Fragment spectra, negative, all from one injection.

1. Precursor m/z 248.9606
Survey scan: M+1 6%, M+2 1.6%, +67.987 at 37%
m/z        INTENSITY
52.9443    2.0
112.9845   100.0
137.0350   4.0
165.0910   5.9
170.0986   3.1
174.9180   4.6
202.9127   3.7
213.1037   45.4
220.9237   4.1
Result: Likely inorganic or metal-containing ion. Confidence 0.80. RT 6.9 min.

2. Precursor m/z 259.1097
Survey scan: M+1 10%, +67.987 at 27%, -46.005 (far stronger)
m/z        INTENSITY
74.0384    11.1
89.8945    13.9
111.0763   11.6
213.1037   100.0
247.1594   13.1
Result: Mass differences fit CH2O2 to 213.1037. Tentative formulas, best first: C12H20O4P-, score 0.30. RT 6.9 min.

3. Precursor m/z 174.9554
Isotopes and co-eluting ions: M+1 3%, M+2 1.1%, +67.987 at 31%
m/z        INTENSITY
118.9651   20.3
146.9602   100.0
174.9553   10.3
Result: Likely inorganic or metal-containing ion. Confidence 0.80. RT 7.0 min.

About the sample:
Organism or sample type: Homo sapiens
Instrument: Thermo Q Exactive HF hybrid Orbitrap
Sample: clinical group: peanut allergy; material: stool; time: infancy; method: reversed phase C18, negative mode, targeted PRM, derivatized SCFA; chromatography: Reversed phase; Acquity BEH C18 (150 x 2mm, 1.7um); treatment: peanut allergy_infant
Title: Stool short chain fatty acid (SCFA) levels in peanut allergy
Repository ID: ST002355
